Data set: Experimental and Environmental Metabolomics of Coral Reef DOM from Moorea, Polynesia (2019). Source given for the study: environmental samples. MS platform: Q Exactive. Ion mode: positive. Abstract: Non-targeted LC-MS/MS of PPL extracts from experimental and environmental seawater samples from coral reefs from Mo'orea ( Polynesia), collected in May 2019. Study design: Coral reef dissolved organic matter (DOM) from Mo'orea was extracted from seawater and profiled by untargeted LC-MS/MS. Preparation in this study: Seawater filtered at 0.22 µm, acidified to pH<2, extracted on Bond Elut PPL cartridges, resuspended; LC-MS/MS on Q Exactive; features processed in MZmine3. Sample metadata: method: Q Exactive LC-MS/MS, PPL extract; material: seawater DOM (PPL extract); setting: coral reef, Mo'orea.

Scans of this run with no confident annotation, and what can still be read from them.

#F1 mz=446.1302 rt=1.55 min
data = [(100.076, 1000), (111.044, 103, "C6H7O2+"), (229.086, 131, "C14H13O3+"), (255.102, 107, "C16H15O3+ (loss of C2H9NO9)"), (257.080, 124, "C15H13O4+ (loss of C3H11NO8)"), (259.097, 112, "C15H15O4+ (loss of C3H9NO8)"), (273.076, 109, "C15H13O5+ (loss of C3H11NO7)"), (275.092, 137, "C15H15O5+ (loss of C3H9NO7)"), (285.077, 104, "C16H13O5+ (loss of C2H11NO7)"), (301.071, 157, "C16H13O6+ (loss of C2H11NO6)"), (301.107, 145, "C17H17O5+ (loss of CH7NO7)"), (319.081, 157, "C16H15O7+ (loss of C2H9NO5)"), (319.119, 121, "C17H19O6+ (loss of CH5NO6)"), (329.065, 117, "C17H13O7+ (loss of CH11NO5)"), (329.104, 159), (337.092, 139, "C16H17O8+ (loss of C2H7NO4)"), (347.076, 229, "C17H15O8+ (loss of CH9NO4)"), (347.114, 279), (365.083, 261), (365.127, 178), (375.070, 105), (375.110, 234), (383.096, 193), (393.076, 490), (393.120, 227), (411.092, 353, "C18H19O11+ (loss of H2O + NH3)"), (411.142, 253), (429.102, 120, "C18H21O12+ (loss of NH3)")]
Annotation: Best ion formula, uncertain: C18H24NO12+. Confidence 0.64.

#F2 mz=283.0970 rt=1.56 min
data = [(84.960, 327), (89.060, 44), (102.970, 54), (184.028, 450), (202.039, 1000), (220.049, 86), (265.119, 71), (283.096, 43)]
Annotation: Probably not a sample metabolite as such: calcium adduct ion, CaC11H19N2O4+. Confidence 0.77.

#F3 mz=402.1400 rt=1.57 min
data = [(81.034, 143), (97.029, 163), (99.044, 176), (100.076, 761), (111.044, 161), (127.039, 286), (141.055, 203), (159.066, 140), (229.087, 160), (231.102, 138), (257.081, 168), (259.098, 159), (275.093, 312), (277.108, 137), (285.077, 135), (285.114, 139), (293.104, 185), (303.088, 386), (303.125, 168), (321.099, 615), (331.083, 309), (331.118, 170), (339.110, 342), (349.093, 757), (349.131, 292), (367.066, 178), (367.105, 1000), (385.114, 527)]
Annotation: The ion is C17H24NO10+.

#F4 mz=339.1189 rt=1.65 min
data = [(100.076, 182, "C5H10NO+"), (110.060, 125, "C6H8NO+"), (111.044, 75, "C6H7O2+"), (123.081, 76, "C8H11O+"), (124.076, 91, "C7H10NO+"), (161.096, 77, "C11H13O+ (loss of C4H6N2O6)"), (173.097, 95, "C12H13O+ (loss of C3H6N2O6)"), (229.086, 76, "C14H13O3+ (loss of CH6N2O4)"), (232.098, 99, "C13H14NO3+ (loss of C2H5NO4)"), (248.091, 84, "C13H14NO4+ (loss of C2H5NO3)"), (250.109, 102), (260.092, 81, "C14H14NO4+ (loss of CH5NO3)"), (265.119, 89, "C13H17N2O4+ (loss of C2H2O3)"), (275.102, 199, "C14H15N2O4+ (loss of CH2O2 + H2O)"), (276.088, 89, "C14H14NO5+ (loss of CH5NO2)"), (276.123, 99), (279.096, 87), (293.113, 299, "C14H17N2O5+ (loss of CH2O2)"), (293.150, 113), (294.097, 82, "C14H16NO6+ (loss of CH3NO)"), (303.097, 209), (303.133, 168), (304.083, 86), (321.108, 873, "C15H17N2O6+ (loss of H2O)"), (321.145, 418), (322.098, 248), (322.134, 273), (339.119, 1000, "C15H19N2O7+ precursor")]
Annotation: C15H19N2O7+; most likely C15H18N2O7 as [M+H]+. No structure assigned. Confidence 0.85.

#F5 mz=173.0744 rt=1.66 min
data = [(117.012, 172, "C3H5N2OS+ (loss of C4H8)"), (145.043, 618, "C5H9N2OS+ (loss of C2H4)"), (173.075, 1000, "C7H13N2OS+ precursor")]
Annotation: C7H13N2OS+; most likely C7H12N2OS as [M+H]+. No structure assigned. Confidence 0.95.

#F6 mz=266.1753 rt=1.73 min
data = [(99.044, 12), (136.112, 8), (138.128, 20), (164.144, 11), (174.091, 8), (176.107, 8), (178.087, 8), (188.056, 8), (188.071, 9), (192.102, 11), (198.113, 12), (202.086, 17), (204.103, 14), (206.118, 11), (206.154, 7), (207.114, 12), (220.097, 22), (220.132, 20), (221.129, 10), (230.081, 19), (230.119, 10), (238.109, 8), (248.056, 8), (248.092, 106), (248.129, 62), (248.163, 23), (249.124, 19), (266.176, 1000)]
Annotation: The ion is C15H24NO3+. A better scan would help confirm this.

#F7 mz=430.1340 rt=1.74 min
data = [(99.044, 172, "C5H7O2+"), (100.076, 237), (111.044, 177, "C6H7O2+"), (213.091, 154, "C14H13O2+"), (241.086, 164, "C15H13O3+ (loss of C3H11NO8)"), (257.081, 165, "C15H13O4+ (loss of C3H11NO7)"), (275.092, 160, "C15H15O5+ (loss of C3H9NO6)"), (285.076, 208, "C16H13O5+ (loss of C2H11NO6)"), (285.113, 183, "C17H17O4+ (loss of CH7NO7)"), (287.092, 174, "C16H15O5+ (loss of C2H9NO6)"), (303.087, 308, "C16H15O6+ (loss of C2H9NO5)"), (305.104, 151), (313.071, 158, "C17H13O6+ (loss of CH11NO5)"), (313.108, 222), (321.098, 176, "C16H17O7+ (loss of C2H7NO4)"), (331.082, 450, "C17H15O7+ (loss of CH9NO4)"), (331.118, 252), (341.103, 164), (349.093, 544, "C17H17O8+ (loss of CH7NO3)"), (349.130, 208), (359.076, 233, "C18H15O8+ (loss of H9NO3)"), (359.115, 266), (367.104, 384, "C17H19O9+ (loss of CH5NO2)"), (377.087, 611, "C18H17O9+ (loss of 2 H2O + NH3)"), (377.125, 435), (395.094, 1000), (395.138, 301), (413.104, 514)]
Annotation: The ion is C18H24NO11+. Confidence 0.98.

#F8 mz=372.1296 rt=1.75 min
data = [(85.029, 432, "C4H5O2+"), (87.044, 263, "C4H7O2+"), (97.029, 346, "C5H5O2+"), (99.044, 323, "C5H7O2+"), (100.076, 229), (101.060, 549, "C5H9O2+"), (111.044, 327, "C6H7O2+"), (127.040, 215, "C6H7O3+"), (129.055, 213, "C6H9O3+"), (201.091, 206, "C13H13O2+ (loss of C3H9NO7)"), (217.086, 212, "C13H13O3+ (loss of C3H9NO6)"), (245.082, 324, "C14H13O4+ (loss of C2H9NO5)"), (245.118, 202, "C15H17O3+ (loss of CH5NO6)"), (263.092, 216, "C14H15O5+ (loss of C2H7NO4)"), (273.078, 290), (273.112, 310), (291.087, 485, "C15H15O6+ (loss of CH7NO3)"), (291.124, 243), (301.108, 302), (309.099, 465), (318.099, 206, "C16H16NO6+ (loss of 3 H2O)"), (319.082, 544, "C16H15O7+ (loss of 2 H2O + NH3)"), (319.118, 521), (336.109, 415, "C16H18NO7+ (loss of 2 H2O)"), (337.094, 1000), (337.130, 534), (354.117, 515), (355.102, 798, "C16H19O9+ (loss of NH3)")]
Annotation: The ion is C16H22NO9+. Confidence 1.00.

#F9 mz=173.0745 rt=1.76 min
data = [(117.012, 172, "C3H5N2OS+ (loss of C4H8)"), (145.043, 605, "C5H9N2OS+ (loss of C2H4)"), (173.074, 1000, "C7H13N2OS+ precursor")]
Annotation: C7H13N2OS+; most likely C7H12N2OS as [M+H]+. No structure assigned. Confidence 0.95.

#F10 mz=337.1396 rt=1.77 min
data = [(83.049, 24, "C5H7O+"), (97.065, 22, "C6H9O+"), (101.060, 33, "C5H9O2+"), (110.060, 26, "C6H8NO+"), (111.044, 41, "C6H7O2+"), (121.065, 24, "C8H9O+"), (123.081, 26, "C8H11O+"), (124.076, 28, "C7H10NO+"), (135.080, 27, "C9H11O+"), (139.040, 26, "C7H7O3+ (loss of C9H14N2O3)"), (157.101, 28, "C12H13+ (loss of C4H8N2O6)"), (169.049, 33, "C8H9O4+ (loss of C8H12N2O2)"), (173.096, 26, "C12H13O+ (loss of C4H8N2O5)"), (177.092, 24, "C11H13O2+ (loss of C5H8N2O4)"), (247.143, 24), (273.121, 48, "C12H19NO6+•"), (275.139, 44, "C15H19N2O3+ (loss of CH2O3)"), (277.119, 40, "C14H17N2O4+ (loss of C2H4O2)"), (291.097, 58, "C14H15N2O5+ (loss of C2H6O)"), (291.134, 84, "C15H19N2O4+ (loss of CH2O2)"), (293.150, 23, "C15H21N2O4+ (loss of CO2)"), (301.117, 68), (319.092, 101), (319.129, 299, "C16H19N2O5+ (loss of H2O)"), (319.166, 64), (320.118, 83), (320.158, 23), (337.140, 1000, "C16H21N2O6+ precursor")]
Annotation: C16H21N2O6+; most likely C16H20N2O6 as [M+H]+. No structure assigned. Confidence 0.83.

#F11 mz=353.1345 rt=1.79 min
data = [(83.049, 60, "C5H7O+"), (85.029, 57, "C4H5O2+"), (99.044, 62, "C5H7O2+"), (111.044, 61, "C6H7O2+"), (124.076, 59, "C7H10NO+"), (136.076, 58, "C8H10NO+"), (145.102, 59, "C11H13+"), (152.071, 60, "C8H10NO2+"), (157.101, 62, "C12H13+ (loss of C4H8N2O7)"), (164.071, 74, "C9H10NO2+ (loss of C7H11NO5)"), (229.086, 79, "C14H13O3+ (loss of C2H8N2O4)"), (246.113, 62, "C14H16NO3+ (loss of C2H5NO4)"), (275.103, 94, "C14H15N2O4+ (loss of C2H6O3)"), (289.117, 148, "C12H19NO7+•"), (290.101, 133), (291.135, 120, "C15H19N2O4+ (loss of CH2O3)"), (293.113, 104, "C14H17N2O5+ (loss of C2H4O2)"), (307.090, 76), (307.129, 198, "C15H19N2O5+ (loss of CH2O2)"), (308.116, 72), (317.114, 226, "C16H17N2O5+ (loss of 2 H2O)"), (318.097, 119, "C16H16NO6+ (loss of H2O + NH3)"), (335.086, 106), (335.124, 650, "C16H19N2O6+ (loss of H2O)"), (335.162, 153), (336.112, 246), (336.154, 115), (353.135, 1000, "C16H21N2O7+ precursor")]
Annotation: Best ion formula, uncertain: C16H21N2O7+. Confidence 0.60.

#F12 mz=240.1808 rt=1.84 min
data = [(89.060, 646, "C4H9O2+ (loss of C6H17NO3)"), (90.063, 151), (99.044, 94, "C5H7O2+ (loss of C5H19NO3)"), (103.039, 1000, "C4H7O3+ (loss of C6H19NO2)"), (107.070, 54, "C4H11O3+ (loss of C6H15NO2)"), (111.044, 64, "C6H7O2+ (loss of C4H19NO3)"), (117.055, 62, "C5H9O3+ (loss of C5H17NO2)"), (121.050, 71, "C4H9O4+ (loss of C6H17NO)"), (133.086, 303), (134.089, 94), (141.055, 54), (147.065, 42), (151.097, 62, "C6H15O4+ (loss of C4H11NO)"), (165.076, 107), (173.081, 49), (176.107, 71), (177.076, 71), (177.113, 61, "C8H17O4+ (loss of C2H9NO)"), (180.138, 56), (194.081, 78), (194.117, 44), (195.123, 754, "C8H19O5+ (loss of C2H7N)"), (204.102, 99), (208.060, 46), (222.077, 116), (222.111, 151), (222.148, 90), (223.111, 54)]
Annotation: C10H26NO5+; most likely C10H22O5 as [M+NH4]+. No structure assigned. Confidence 0.81.

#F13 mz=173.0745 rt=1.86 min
data = [(117.012, 170, "C3H5N2OS+ (loss of C4H8)"), (145.043, 611, "C5H9N2OS+ (loss of C2H4)"), (173.075, 1000, "C7H13N2OS+ precursor")]
Annotation: C7H13N2OS+; most likely C7H12N2OS as [M+H]+. No structure assigned. Confidence 0.95.

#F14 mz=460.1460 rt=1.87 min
data = [(85.029, 237, "C4H5O2+"), (97.029, 245, "C5H5O2+"), (99.044, 185, "C5H7O2+"), (100.076, 239), (111.044, 204, "C6H7O2+"), (217.086, 182, "C13H13O3+"), (269.082, 202, "C16H13O4+ (loss of C3H13NO8)"), (273.077, 215), (287.093, 219, "C16H15O5+ (loss of C3H11NO7)"), (299.093, 197), (315.088, 244, "C17H15O6+ (loss of C2H11NO6)"), (317.103, 235, "C17H17O6+ (loss of C2H9NO6)"), (319.083, 226, "C16H15O7+ (loss of C3H11NO5)"), (333.098, 464, "C17H17O7+ (loss of C2H9NO5)"), (343.082, 250, "C18H15O7+ (loss of CH11NO5)"), (343.118, 220), (351.108, 240, "C17H19O8+ (loss of C2H7NO4)"), (361.092, 588, "C18H17O8+ (loss of CH9NO4)"), (361.130, 247), (371.115, 196), (379.102, 694, "C18H19O9+ (loss of CH7NO3)"), (389.082, 453), (389.132, 323, "C16H23NO10+•"), (397.115, 348), (407.093, 870), (407.138, 314), (425.108, 1000, "C19H21O11+ (loss of H2O + NH3)"), (443.120, 347, "C19H23O12+ (loss of NH3)")]
Annotation: The ion is C19H26NO12+. A better scan would help confirm this. Confidence 0.93.

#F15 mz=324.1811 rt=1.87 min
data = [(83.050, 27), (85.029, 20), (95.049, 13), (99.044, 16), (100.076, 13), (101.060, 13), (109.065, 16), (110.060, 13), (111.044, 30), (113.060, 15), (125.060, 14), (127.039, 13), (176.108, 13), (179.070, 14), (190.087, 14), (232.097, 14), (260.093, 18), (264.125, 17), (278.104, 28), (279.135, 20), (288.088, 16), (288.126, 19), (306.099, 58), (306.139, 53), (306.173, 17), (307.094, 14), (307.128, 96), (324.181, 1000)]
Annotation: Best ion formula, uncertain: C17H26NO5+. A better scan would help confirm this.

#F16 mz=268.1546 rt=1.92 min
data = [(83.049, 11, "C5H7O+ (loss of C9H15NO3)"), (95.049, 10, "C6H7O+ (loss of C8H15NO3)"), (99.044, 17, "C5H7O2+ (loss of C9H15NO2)"), (111.044, 14, "C6H7O2+ (loss of C8H15NO2)"), (136.076, 12, "C8H10NO+ (loss of C6H12O3)"), (138.091, 23, "C8H12NO+ (loss of C6H10O3)"), (141.055, 13, "C7H9O3+ (loss of C7H13NO)"), (162.091, 14, "C10H12NO+ (loss of C4H10O3)"), (166.087, 13, "C9H12NO2+ (loss of C5H10O2)"), (176.107, 13, "C11H14NO+ (loss of C3H8O3)"), (190.087, 12, "C11H12NO2+ (loss of C3H10O2)"), (190.123, 45, "C12H16NO+ (loss of C2H6O3)"), (194.081, 11, "C10H12NO3+ (loss of C4H10O)"), (204.102, 24, "C12H14NO2+ (loss of C2H8O2)"), (208.097, 12, "C11H14NO3+ (loss of C3H8O)"), (208.133, 46, "C12H18NO2+ (loss of C2H4O2)"), (222.111, 18), (222.149, 19, "C13H20NO2+ (loss of CH2O2)"), (223.110, 15), (224.119, 73), (232.097, 24), (250.070, 22), (250.107, 116), (250.145, 39, "C14H20NO3+ (loss of H2O)"), (250.178, 15), (251.106, 16), (251.140, 15), (268.155, 1000, "C14H22NO4+ precursor")]
Annotation: The ion is C14H22NO4+. Confidence 0.94.

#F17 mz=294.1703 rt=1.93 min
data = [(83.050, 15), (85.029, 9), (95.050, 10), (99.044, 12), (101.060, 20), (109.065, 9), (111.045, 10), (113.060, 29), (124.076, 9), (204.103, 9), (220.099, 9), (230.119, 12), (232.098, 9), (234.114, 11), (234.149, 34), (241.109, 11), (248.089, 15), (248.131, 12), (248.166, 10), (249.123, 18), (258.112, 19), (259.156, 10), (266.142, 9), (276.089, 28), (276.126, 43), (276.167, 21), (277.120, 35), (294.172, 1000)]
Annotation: The ion is C16H24NO4+. A better scan would help confirm this.

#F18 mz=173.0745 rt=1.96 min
data = [(117.012, 177, "C3H5N2OS+ (loss of C4H8)"), (145.043, 629, "C5H9N2OS+ (loss of C2H4)"), (173.074, 1000, "C7H13N2OS+ precursor")]
Annotation: C7H13N2OS+; most likely C7H12N2OS as [M+H]+. No structure assigned. Confidence 0.95.

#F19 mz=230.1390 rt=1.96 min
data = [(83.086, 196, "C6H11+ (piece *C1CCCCC1)"), (84.045, 380, "C4H6NO+ (loss of C7H14O3)"), (102.055, 262, "C4H8NO2+ (loss of C7H12O2)"), (126.092, 25, "C7H12NO+ (loss of C4H8O3)"), (130.050, 596, "C5H8NO3+ (loss of C6H12O)"), (148.061, 507, "C5H10NO4+ (piece *NC(CCC(=O)O)C(=O)O)"), (152.071, 29, "C8H10NO2+ (loss of C3H10O2)"), (167.071, 92, "C9H11O3+ (loss of C2H9NO)"), (184.134, 42, "C10H18NO2+ (loss of CH2O2)"), (195.066, 40), (212.092, 27), (212.127, 24), (213.076, 128), (230.138, 1000, "C11H20NO4+ precursor")]
Annotation: [M+H]+ of C11H19NO4, probably 2-(cyclohexylamino)pentanedioic acid, O=C(O)CCC(NC1CCCCC1)C(=O)O. Confidence 0.73.
Ranked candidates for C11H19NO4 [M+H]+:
2-(cyclohexylamino)pentanedioic acid, O=C(O)CCC(NC1CCCCC1)C(=O)O (0.73)
none of these (0.27)
